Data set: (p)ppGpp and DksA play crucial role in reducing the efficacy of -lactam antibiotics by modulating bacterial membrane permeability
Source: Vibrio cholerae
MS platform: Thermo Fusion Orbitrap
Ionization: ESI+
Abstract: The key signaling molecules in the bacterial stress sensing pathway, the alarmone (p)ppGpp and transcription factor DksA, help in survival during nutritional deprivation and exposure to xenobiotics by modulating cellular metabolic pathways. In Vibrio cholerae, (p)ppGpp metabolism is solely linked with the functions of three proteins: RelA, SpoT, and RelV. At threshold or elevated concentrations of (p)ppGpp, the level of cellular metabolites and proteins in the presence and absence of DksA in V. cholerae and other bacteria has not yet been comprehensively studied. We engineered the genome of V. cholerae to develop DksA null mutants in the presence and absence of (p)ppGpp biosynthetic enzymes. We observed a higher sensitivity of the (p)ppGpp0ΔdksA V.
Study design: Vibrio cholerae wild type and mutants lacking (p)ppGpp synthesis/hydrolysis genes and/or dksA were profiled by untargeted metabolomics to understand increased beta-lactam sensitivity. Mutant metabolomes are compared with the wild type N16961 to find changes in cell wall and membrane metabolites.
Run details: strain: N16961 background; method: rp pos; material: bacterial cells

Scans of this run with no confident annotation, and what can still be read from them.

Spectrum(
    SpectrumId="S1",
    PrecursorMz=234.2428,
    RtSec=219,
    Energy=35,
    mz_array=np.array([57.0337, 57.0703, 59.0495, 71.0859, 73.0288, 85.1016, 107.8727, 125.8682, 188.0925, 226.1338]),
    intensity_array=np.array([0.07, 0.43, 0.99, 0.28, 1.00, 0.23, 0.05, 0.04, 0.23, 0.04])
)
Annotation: C13H32NO2+; most likely C13H28O2 as [M+NH4]+. No structure assigned. The spectrum may be mixed.
Annotated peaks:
85.1016: C6H13+ (C7H19NO2 lost)
71.0859: C5H11+ (C8H21NO2 lost)
59.0495: C3H7O+ (C10H25NO lost)
57.0703: C4H9+ (C9H23NO2 lost)
57.0337: C3H5O+ (C10H27NO lost)

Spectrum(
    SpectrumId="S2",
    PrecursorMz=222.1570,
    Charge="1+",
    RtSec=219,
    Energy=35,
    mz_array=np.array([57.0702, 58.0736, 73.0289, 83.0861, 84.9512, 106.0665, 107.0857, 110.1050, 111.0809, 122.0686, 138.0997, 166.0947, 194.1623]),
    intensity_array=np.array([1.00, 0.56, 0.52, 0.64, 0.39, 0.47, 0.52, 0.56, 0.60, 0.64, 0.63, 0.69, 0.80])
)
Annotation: Composition C14H21O2+; not identified further. The selected precursor is its M+1 isotope peak.

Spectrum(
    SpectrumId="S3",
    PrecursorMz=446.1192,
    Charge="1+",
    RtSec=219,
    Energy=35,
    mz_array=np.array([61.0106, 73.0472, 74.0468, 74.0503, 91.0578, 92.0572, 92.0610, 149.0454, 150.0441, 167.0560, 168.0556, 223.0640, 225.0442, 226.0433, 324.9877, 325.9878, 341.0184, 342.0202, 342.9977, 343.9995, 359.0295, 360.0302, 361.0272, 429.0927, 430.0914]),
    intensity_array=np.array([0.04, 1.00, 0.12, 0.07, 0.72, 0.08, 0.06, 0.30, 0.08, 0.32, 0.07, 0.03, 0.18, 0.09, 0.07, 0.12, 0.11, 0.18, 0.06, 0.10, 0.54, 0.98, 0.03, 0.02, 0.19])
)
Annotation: Reads as siloxane background ion.

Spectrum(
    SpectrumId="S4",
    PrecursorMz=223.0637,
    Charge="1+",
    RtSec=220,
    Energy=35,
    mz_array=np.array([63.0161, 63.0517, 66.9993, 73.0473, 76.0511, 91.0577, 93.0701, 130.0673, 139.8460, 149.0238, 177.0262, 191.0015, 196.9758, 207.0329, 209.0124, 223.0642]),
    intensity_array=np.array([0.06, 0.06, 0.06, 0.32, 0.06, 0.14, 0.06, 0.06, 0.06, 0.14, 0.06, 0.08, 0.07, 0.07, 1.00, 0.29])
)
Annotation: Reads as metal adduct ion.

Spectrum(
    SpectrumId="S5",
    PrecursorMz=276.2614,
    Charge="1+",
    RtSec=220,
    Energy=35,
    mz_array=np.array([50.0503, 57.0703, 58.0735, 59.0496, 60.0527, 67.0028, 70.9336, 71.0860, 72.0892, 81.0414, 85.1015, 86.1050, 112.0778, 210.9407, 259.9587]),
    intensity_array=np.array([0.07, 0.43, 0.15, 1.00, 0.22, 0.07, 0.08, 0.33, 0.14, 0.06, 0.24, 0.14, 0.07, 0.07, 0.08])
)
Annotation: C16H35O3+; most likely C16H34O3 as [M+H]+. No structure assigned. The selected precursor is its M+1 isotope peak.

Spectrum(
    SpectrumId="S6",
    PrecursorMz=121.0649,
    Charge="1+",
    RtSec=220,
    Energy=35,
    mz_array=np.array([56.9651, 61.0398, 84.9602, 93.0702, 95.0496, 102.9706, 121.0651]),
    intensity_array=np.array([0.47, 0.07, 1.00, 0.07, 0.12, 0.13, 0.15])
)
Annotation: Best ion formula, uncertain: C8H9O+. This spectrum alone may not be enough to confirm it. Much of the strong signal is not assigned to this ion. The spectrum may be mixed.

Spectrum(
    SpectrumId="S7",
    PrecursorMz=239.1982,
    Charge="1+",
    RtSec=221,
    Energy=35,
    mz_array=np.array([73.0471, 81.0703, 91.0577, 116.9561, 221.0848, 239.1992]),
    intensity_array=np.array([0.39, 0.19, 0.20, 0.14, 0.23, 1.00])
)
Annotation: Reads as siloxane background ion. A better scan would help confirm this.

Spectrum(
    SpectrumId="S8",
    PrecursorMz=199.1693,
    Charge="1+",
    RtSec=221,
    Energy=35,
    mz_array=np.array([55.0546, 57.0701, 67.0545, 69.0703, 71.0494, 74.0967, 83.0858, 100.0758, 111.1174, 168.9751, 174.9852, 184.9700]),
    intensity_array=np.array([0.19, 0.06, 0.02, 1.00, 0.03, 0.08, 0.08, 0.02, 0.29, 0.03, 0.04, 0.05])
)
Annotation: C12H23O2+; most likely C12H22O2 as [M+H]+. No structure assigned.
Annotated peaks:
111.1174: C8H15+ (C4H8O2 lost)
83.0858: C6H11+ (C6H12O2 lost)
69.0703: C5H9+ (C7H14O2 lost)
57.0701: C4H9+ (C8H14O2 lost)
55.0546: C4H7+ (C8H16O2 lost)

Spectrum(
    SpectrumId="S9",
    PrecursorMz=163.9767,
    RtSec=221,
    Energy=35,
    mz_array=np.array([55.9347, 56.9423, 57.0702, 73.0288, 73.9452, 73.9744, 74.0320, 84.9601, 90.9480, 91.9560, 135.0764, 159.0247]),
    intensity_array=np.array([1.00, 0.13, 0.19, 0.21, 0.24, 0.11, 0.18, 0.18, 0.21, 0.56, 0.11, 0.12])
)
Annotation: Reads as inorganic or metal-containing ion.

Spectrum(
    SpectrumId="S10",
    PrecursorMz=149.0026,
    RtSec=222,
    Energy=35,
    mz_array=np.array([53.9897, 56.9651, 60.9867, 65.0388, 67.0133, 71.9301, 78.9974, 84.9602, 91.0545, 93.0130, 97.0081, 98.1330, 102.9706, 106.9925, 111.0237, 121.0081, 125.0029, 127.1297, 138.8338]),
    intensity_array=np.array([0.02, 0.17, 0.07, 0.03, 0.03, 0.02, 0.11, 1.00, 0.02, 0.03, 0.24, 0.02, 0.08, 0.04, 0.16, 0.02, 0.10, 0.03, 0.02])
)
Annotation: Probably not a sample metabolite as such: calcium adduct ion, CaC5H5N2O+.

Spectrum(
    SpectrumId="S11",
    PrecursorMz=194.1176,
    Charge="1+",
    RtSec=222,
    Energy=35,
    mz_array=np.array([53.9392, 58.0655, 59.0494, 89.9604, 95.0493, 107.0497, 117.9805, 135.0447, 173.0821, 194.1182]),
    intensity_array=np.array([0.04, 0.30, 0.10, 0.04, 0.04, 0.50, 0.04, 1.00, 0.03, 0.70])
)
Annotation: [M]+ of C11H16NO2; best candidate, uncertain: (4-carboxyphenyl)methyl-trimethylazanium, C[N+](C)(C)Cc1ccc(C(=O)O)cc1.
Annotated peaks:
194.1182: precursor
135.0447: C8H7O2+ (C3H9N lost)
107.0497: C7H7O+ (C4H9NO lost)
59.0494: C3H7O+ (C8H9NO lost)
58.0655: C3H8N+ (C8H8O2 lost)
Possible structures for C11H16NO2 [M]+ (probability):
(4-carboxyphenyl)methyl-trimethylazanium, C[N+](C)(C)Cc1ccc(C(=O)O)cc1 56%
(3-carboxyphenyl)methyl-trimethylazanium, C[N+](C)(C)Cc1cccc(C(=O)O)c1 6%
not listed 38%

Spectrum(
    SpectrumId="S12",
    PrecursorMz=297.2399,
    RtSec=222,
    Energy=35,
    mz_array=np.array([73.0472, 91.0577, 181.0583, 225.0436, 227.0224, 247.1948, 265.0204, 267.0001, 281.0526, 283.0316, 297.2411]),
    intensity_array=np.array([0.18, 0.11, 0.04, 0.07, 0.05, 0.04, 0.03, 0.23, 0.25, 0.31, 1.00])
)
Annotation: Composition C16H34NaO3+; not identified further. This ion alone may not settle the call. Much of the strong signal is not assigned to this ion.

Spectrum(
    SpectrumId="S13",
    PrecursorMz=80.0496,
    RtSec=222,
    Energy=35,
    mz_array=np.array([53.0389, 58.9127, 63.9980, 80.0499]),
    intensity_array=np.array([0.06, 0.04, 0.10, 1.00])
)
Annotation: Best ion formula, uncertain: C5H6N+.

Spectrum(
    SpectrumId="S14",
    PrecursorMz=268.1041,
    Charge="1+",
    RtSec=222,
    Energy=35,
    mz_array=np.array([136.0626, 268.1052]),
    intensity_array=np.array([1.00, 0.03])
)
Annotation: C10H14N5O4+; most likely C10H13N5O4 as [M+H]+. No structure assigned. A better scan would help confirm this.
Annotated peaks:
268.1052: precursor
136.0626: C5H6N5+ (C5H8O4 lost)
Possible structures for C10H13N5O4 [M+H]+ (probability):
Adenosine, Nc1ncnc2c1ncn2C1OC(CO)C(O)C1O 31%
2-(hydroxymethyl)-5-(2-imino-1H-purin-9-yl)oxolane-3,4-diol, N=c1nc2c(c[nH]1)ncn2C1OC(CO)C(O)C1O 4%
not listed 65%

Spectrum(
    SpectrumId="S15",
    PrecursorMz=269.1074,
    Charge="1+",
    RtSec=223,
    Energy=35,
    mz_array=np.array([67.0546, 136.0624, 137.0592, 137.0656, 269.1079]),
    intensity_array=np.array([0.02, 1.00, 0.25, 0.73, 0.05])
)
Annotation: C10H14N5O4+; most likely C10H13N5O4 as [M+H]+. No structure assigned. The selected precursor is its M+1 isotope peak.

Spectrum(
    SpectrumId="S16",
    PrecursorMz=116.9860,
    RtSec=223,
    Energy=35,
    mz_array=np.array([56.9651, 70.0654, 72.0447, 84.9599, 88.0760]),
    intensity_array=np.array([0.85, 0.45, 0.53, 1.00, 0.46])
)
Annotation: Reads as inorganic or metal-containing ion. A better scan would help confirm this.

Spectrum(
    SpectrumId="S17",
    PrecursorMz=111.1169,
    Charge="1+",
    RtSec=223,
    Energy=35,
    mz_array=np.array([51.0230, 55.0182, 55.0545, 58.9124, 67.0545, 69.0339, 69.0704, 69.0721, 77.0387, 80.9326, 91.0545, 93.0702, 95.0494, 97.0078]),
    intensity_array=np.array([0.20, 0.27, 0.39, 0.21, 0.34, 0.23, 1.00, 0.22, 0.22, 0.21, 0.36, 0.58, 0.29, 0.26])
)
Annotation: Composition C8H15+; not identified further. Much of the strong signal is not assigned to this ion.

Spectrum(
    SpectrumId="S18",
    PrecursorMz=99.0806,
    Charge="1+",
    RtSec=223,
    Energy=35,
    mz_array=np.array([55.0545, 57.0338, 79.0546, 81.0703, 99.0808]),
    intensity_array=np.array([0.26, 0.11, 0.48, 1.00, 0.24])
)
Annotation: C6H11O+; most likely C6H10O as [M+H]+. No structure assigned.
Annotated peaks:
99.0808: precursor
81.0703: C6H9+ (H2O lost)
57.0338: C3H5O+ (C3H6 lost)
55.0545: C4H7+ (C2H4O lost)
Possible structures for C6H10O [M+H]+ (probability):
Cyclohexanone, O=C1CCCCC1 21%
3-methylcyclopentanone, CC1CCC(=O)C1 8%
4-hexen-3-one, CC=CC(=O)CC 7%
not listed 64%

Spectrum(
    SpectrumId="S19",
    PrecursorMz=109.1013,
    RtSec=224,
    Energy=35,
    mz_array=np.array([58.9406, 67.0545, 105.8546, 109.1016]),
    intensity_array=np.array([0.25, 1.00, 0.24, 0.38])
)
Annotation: Best ion formula, uncertain: C8H13+.
Annotated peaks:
109.1016: precursor
67.0545: C5H7+ (C3H6 lost)
